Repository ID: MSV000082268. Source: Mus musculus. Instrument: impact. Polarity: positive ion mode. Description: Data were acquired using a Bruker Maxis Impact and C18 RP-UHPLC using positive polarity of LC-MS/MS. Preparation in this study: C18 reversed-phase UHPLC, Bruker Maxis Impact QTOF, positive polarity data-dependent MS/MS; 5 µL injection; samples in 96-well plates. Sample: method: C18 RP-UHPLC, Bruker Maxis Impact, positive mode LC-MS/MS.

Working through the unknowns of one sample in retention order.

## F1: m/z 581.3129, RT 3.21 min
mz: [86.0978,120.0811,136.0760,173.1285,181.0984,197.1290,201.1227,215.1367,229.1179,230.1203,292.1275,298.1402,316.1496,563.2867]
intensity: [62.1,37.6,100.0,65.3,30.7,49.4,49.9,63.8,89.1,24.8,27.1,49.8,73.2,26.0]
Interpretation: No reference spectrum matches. No confident formula.

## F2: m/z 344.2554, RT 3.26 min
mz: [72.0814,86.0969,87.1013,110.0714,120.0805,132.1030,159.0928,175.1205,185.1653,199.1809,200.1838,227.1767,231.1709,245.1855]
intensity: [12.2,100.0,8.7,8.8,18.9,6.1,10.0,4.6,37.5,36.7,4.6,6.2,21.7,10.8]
annotation: ["C4H10N+","C5H12N+",null,"C5H8N3+",null,"C6H14NO2+","C10H11N2+",null,"C10H21N2O+","C11H23N2O+",null,"C12H23N2O2+","C11H23N2O3+","C12H25N2O3+ (loss of C5H9NO)"]
Interpretation: Tentatively Val-Leu-Ile, CCC(C)C(NC(=O)C(CC(C)C)NC(=O)C(N)C(C)C)C(=O)O or a related isomer (C17H33N3O4, [M+H]+).
Ranked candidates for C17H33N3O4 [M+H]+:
Val-Ile-Ile, CCC(C)C(NC(=O)C(NC(=O)C(N)C(C)C)C(C)CC)C(=O)O, p=6%
Val-Ile-Leu, CCC(C)C(NC(=O)C(N)C(C)C)C(=O)NC(CC(C)C)C(=O)O, p=4%
Val-Leu-Ile, CCC(C)C(NC(=O)C(CC(C)C)NC(=O)C(N)C(C)C)C(=O)O, p=3%
other, p=87%

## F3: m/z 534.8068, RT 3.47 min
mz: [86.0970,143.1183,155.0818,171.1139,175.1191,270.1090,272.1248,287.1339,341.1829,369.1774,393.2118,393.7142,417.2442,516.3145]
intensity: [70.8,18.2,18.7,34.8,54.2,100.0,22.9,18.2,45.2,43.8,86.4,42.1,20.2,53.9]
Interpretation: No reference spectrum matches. No confident formula. Small ions: 155.0818 C7H11N2O2+, 143.1183 C7H15N2O+, 86.0970 C5H12N+.

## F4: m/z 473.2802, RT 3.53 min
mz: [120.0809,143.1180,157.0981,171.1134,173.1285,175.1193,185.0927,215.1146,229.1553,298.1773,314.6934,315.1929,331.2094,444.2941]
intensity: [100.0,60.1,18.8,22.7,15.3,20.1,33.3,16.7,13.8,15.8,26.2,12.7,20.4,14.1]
annotation: [null,"C7H15N2O+","C7H13N2O2+","C8H15N2O2+","C8H17N2O2+","C6H15N4O2+","C8H13N2O3+","C8H15N4O3+","C11H21N2O3+","C14H24N3O4+",null,"C15H27N2O5+",null,null]
Interpretation: C22H41N4O5S+; most likely C22H40N4O5S as [M+H]+. No structure assigned. A better scan would help confirm this.

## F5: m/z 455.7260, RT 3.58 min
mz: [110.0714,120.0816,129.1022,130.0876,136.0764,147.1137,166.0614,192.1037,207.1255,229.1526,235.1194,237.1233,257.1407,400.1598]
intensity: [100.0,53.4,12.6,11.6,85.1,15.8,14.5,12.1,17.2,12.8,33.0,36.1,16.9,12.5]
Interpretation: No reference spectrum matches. No confident formula. Small ions: 110.0714 C5H8N3+.

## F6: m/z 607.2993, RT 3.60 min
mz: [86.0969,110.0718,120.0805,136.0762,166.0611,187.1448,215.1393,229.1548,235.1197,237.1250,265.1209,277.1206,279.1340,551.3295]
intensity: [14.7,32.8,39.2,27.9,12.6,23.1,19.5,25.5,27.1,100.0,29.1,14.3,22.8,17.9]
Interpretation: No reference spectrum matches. No confident formula. Small ions: 110.0718 C5H8N3+, 86.0969 C5H12N+.

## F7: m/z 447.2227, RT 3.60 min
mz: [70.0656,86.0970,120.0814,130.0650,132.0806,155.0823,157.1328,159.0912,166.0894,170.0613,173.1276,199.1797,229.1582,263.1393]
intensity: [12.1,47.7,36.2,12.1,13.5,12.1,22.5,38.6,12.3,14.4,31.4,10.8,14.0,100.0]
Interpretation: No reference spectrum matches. No confident formula. Small ions: 155.0823 C7H11N2O2+, 132.0806 C9H10N+, 130.0650 C9H8N+, 86.0970 C5H12N+, 70.0656 C4H8N+.

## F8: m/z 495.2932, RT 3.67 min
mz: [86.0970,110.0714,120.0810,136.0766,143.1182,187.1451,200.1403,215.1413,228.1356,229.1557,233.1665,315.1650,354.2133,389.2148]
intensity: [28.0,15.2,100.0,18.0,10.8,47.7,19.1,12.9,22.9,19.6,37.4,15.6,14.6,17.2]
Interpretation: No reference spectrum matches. No confident formula. Small ions: 143.1182 C7H15N2O+, 110.0714 C5H8N3+, 86.0970 C5H12N+.

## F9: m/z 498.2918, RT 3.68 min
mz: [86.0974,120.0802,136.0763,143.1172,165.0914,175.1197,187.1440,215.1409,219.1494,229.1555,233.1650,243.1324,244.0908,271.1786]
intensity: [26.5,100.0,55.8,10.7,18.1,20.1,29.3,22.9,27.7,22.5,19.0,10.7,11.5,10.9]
annotation: ["C5H12N+",null,null,null,"C10H13O2+",null,null,null,null,null,null,null,null,null]
Interpretation: Ion formula probably C26H44NO6S+. A better scan would help confirm this.

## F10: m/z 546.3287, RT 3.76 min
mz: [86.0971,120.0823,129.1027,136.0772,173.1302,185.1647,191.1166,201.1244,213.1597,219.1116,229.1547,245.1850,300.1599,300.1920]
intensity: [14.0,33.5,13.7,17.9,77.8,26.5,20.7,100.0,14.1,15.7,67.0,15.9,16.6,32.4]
annotation: ["C5H12N+",null,null,null,null,"C10H21N2O+","C9H13N5+•","C9H17N2O3+","C11H21N2O2+","C10H13N5O+•","C11H21N2O3+",null,"C18H22NO3+","C14H26N3O4+"]
Interpretation: C28H44N5O6+; most likely C28H43N5O6 as [M+H]+. No structure assigned.

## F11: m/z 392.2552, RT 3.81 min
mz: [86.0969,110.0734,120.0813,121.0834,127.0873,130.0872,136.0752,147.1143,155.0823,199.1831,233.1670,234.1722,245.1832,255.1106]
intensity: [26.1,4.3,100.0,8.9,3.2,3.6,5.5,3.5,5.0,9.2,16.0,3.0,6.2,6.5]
annotation: ["C5H12N+",null,null,null,null,null,null,null,"C7H11N2O2+",null,null,null,null,null]
Interpretation: Tentatively Phe-Leu-Ile, CCC(C)C(NC(=O)C(CC(C)C)NC(=O)C(N)Cc1ccccc1)C(=O)O or a related isomer (C21H33N3O4, [M+H]+). Likely class: Polypeptides.

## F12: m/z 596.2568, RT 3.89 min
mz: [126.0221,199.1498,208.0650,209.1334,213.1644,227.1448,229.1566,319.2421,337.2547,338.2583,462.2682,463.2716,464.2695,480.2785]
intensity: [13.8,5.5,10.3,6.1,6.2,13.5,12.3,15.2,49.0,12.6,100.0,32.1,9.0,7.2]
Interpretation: The ion is C26H46NO10S2+.

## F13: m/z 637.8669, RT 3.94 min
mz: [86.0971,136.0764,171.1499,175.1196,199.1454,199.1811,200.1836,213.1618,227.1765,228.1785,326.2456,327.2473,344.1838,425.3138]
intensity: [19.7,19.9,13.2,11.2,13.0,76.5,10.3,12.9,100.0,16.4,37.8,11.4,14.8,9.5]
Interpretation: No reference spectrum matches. No confident formula. Small ions: 171.1499 C9H19N2O+, 86.0971 C5H12N+.

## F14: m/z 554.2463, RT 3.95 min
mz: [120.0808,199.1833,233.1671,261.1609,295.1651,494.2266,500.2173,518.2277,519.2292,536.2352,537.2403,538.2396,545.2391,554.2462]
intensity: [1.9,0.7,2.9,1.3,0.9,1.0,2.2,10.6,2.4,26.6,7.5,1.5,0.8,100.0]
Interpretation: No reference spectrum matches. No confident formula. Losses from the precursor: H2O to 536.2352.

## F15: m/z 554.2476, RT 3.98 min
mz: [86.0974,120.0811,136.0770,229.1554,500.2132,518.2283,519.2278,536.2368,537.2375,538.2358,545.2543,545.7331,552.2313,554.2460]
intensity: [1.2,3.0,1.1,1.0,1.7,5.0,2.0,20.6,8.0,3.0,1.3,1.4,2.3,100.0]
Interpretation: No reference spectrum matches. No confident formula. Losses from the precursor: H2O to 536.2368.

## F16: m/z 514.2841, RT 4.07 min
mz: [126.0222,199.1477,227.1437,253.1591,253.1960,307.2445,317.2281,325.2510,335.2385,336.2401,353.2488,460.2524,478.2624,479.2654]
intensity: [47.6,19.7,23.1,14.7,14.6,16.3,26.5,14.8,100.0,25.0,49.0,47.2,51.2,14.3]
annotation: ["C2H8NO3S+","C15H19+","C16H19O+","C18H21O+","C19H25+",null,"C24H29+",null,"C24H31O+",null,"C24H33O2+","C26H38NO4S+ (loss of 3 H2O)","C26H40NO5S+ (loss of 2 H2O)",null]
Interpretation: Tentatively 7-oxo-taurodeoxycholate, CC(CCC(=O)NCCS(=O)(=O)O)C1CCC2C3C(=O)CC4CC(O)CCC4(C)C3CC(O)C12C (C26H43NO7S, [M+H]+).
Ranked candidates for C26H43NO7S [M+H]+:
7-oxo-taurodeoxycholate, CC(CCC(=O)NCCS(=O)(=O)O)C1CCC2C3C(=O)CC4CC(O)CCC4(C)C3CC(O)C12C, p=69%
other, p=31%

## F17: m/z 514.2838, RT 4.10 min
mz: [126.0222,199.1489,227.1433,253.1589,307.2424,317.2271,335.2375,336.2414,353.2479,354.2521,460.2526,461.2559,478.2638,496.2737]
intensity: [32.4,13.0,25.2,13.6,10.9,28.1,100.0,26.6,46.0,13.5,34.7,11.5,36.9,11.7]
annotation: ["C2H8NO3S+","C15H19+","C16H19O+","C18H21O+","C23H31+","C24H29+","C24H31O+",null,"C24H33O2+",null,"C26H38NO4S+ (loss of 3 H2O)",null,"C26H40NO5S+ (loss of 2 H2O)","C26H42NO6S+ (loss of H2O)"]
Interpretation: [M+H]+ of C26H43NO7S, probably 7-oxo-taurodeoxycholate, CC(CCC(=O)NCCS(=O)(=O)O)C1CCC2C3C(=O)CC4CC(O)CCC4(C)C3CC(O)C12C.
Ranked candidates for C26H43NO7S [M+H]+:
7-oxo-taurodeoxycholate, CC(CCC(=O)NCCS(=O)(=O)O)C1CCC2C3C(=O)CC4CC(O)CCC4(C)C3CC(O)C12C, p=70%
other, p=30%

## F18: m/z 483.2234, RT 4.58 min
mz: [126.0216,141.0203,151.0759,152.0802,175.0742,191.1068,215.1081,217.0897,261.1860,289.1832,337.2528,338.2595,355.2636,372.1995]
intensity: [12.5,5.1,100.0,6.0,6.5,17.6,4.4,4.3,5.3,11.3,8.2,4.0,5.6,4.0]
annotation: [null,null,"C9H11O2+",null,null,"C12H15O2+","C14H15O2+",null,"C17H25O2+",null,null,null,null,null]
Interpretation: C24H35O10+; most likely C24H34O10 as [M+H]+. No structure assigned. A better scan would help confirm this.

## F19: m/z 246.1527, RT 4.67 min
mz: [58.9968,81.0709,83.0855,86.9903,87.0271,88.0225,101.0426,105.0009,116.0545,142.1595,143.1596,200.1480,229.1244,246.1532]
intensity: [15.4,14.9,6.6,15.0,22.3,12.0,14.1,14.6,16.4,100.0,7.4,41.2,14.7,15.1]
annotation: [null,"C6H9+","C6H11+","C3H3OS+","C4H7S+","C3H6NS+","C5H9S+","C3H5O2S+",null,"C9H20N+",null,"C11H22NS+ (loss of CH2O2)",null,"C12H24NO2S+ (precursor)"]
Interpretation: Tentatively 2-octyl-1,3-thiazolidine-4-carboxylic acid, CCCCCCCCC1NC(C(=O)O)CS1 (C12H23NO2S, [M+H]+).
Ranked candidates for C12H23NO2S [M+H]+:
2-octyl-1,3-thiazolidine-4-carboxylic acid, CCCCCCCCC1NC(C(=O)O)CS1, p=62%
CCCCCC=CCCNC(CS)C(=O)O (in silico), p=3%
other, p=35%

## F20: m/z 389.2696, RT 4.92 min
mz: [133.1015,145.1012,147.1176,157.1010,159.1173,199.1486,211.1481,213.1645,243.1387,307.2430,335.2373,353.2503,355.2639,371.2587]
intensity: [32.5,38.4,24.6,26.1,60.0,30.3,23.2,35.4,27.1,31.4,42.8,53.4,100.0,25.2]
annotation: ["C10H13+","C11H13+","C11H15+","C12H13+","C12H15+","C15H19+","C16H19+","C16H21+","C16H19O2+","C23H31+ (loss of CH6O4)","C24H31O+ (loss of 3 H2O)",null,null,"C24H35O3+ (loss of H2O)"]
Interpretation: The ion is C24H37O4+. Likely class: Steroids and steroid derivatives.

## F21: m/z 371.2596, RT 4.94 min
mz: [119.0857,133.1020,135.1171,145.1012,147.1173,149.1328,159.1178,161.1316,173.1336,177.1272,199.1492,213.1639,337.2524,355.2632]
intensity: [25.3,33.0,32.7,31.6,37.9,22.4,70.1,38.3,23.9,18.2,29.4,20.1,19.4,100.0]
annotation: ["C9H11+","C10H13+","C10H15+","C11H13+","C11H15+","C11H17+","C12H15+",null,"C13H17+","C12H17O+","C15H19+","C16H21+",null,null]
Interpretation: The ion is C24H35O3+. Possibly formed in the source.

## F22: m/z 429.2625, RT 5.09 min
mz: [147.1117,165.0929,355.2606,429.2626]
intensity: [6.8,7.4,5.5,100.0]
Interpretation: The ion is C24H38NaO5+. A better scan would help confirm this.

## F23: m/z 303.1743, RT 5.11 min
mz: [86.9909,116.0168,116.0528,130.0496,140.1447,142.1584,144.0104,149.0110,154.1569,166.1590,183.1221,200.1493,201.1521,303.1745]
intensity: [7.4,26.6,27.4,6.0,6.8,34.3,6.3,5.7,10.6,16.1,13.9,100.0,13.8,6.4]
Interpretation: The ion is C14H27N2O3S+. Some main peaks are unassigned, so the spectrum may be mixed.

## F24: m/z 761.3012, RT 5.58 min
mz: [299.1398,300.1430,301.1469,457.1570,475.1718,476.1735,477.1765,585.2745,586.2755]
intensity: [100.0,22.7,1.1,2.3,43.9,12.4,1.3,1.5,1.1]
annotation: ["C17H19N2O3+",null,null,null,"C23H27N2O9+",null,null,null,null]
Interpretation: Tentatively Bilirubin glucuronide, C=CC1=C(C)C(=Cc2[nH]c(Cc3[nH]c(C=C4NC(=O)C(C)=C4C=C)c(C)c3CCC(=O)O)c(CCC(=O)OC3OC(C(=O)O)C(O)C(O)C3O)c2C)NC1=O or a related isomer (C39H44N4O12, [M+H]+).
Ranked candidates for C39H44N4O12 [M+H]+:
Bilirubin glucuronide, C=CC1=C(C)C(=Cc2[nH]c(Cc3[nH]c(C=C4NC(=O)C(C)=C4C=C)c(C)c3CCC(=O)O)c(CCC(=O)OC3OC(C(=O)O)C(O)C(O)C3O)c2C)NC1=O, p=23%
mono(glucosyluronic acid)bilirubin, C=CC1=C(C)C(=Cc2[nH]c(Cc3[nH]c(C=C4NC(=O)C(C)=C4C=C)c(C)c3CCC(=O)OC3OC(C(=O)O)C(O)C(O)C3O)c(CCC(=O)O)c2C)NC1=O, p=21%
C=CC1=C(C)C(=Cc2[nH]c(Cc3[nH]c(C=C4NC(=O)C(C)=C4C=C)c(C)c3CCC(=O)O)c(CCC(=O)OC3C(O)C(O)OC(C(=O)O)C3O)c2C)NC1=O, p=3%
C=CC1=C(C)C(=Cc2[nH]c(Cc3[nH]c(C=C4NC(=O)C(C)=C4C=C)c(C)c3CCC(=O)O)c(CCC(=O)OC3C(O)OC(C(=O)O)C(O)C3O)c2C)NC1=O, p=3%
other, p=50%

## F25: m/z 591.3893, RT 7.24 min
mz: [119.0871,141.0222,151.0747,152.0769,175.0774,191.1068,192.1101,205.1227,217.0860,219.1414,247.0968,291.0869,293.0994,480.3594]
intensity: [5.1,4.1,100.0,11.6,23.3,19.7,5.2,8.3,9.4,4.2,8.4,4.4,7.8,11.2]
annotation: [null,null,"C9H11O2+",null,null,"C12H15O2+",null,"C13H17O2+","C13H13O3+",null,"C14H15O4+","C15H15O6+",null,"C32H48O3+•"]
Interpretation: Ion formula probably C34H55O8+. This ion alone may not settle the call.

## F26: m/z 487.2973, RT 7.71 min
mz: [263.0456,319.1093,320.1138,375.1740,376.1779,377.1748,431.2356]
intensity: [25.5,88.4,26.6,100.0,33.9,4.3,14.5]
annotation: [null,"C17H20O4P+",null,"C21H28O4P+",null,null,"C25H36O4P+ (loss of C4H8)"]
Interpretation: Tentatively CC(C)(C)c1cc2c(c(C(C)(C)C)c1)OP(=O)(O)Oc1c(cc(C(C)(C)C)cc1C(C)(C)C)C2 (C29H43O4P, [M+H]+).
Ranked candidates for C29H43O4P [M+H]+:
CC(C)(C)c1cc2c(c(C(C)(C)C)c1)OP(=O)(O)Oc1c(cc(C(C)(C)C)cc1C(C)(C)C)C2, p=53%
CC(C)(C)c1ccc2c(C(C)(C)C)c1Cc1c(C(C)(C)C)ccc(c1C(C)(C)C)OP(=O)(O)O2, p=4%
COP1(=O)Oc2c(cc(C(C)(C)C)cc2C(C)(C)C)-c2cc(C(C)(C)C)cc(C(C)(C)C)c2O1, p=4%
CC(C)(C)c1cc2c(c(C(C)(C)C)c1)Cc1c(cc(C(C)(C)C)cc1C(C)(C)C)OP(=O)(O)O2, p=4%
other, p=35%

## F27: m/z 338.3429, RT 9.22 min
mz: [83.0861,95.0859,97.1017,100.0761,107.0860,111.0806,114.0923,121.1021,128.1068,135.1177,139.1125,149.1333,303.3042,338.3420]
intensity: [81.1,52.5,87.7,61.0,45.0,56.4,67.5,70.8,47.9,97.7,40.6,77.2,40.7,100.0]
annotation: ["C6H11+","C7H11+","C7H13+","C5H10NO+","C8H11+","C7H11O+","C6H12NO+","C9H13+","C7H14NO+","C10H15+","C9H15O+","C11H17+","C22H39+ (loss of H2O + NH3)","C22H44NO+ (precursor)"]
Interpretation: C22H44NO+; most likely C22H43NO as [M+H]+. No structure assigned. Likely class: Fatty Acyls.

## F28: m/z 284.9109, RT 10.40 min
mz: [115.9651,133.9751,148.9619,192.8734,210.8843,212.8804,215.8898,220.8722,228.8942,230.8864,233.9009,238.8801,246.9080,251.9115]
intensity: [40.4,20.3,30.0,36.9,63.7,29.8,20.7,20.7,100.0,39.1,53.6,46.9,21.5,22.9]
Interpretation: Likely inorganic or metal-containing ion.

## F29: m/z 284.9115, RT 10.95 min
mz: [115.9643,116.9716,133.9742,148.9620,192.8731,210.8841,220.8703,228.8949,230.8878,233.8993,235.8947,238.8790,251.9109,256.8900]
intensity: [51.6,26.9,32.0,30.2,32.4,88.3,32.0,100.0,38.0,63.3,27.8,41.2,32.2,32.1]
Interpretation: Likely inorganic or metal-containing ion.
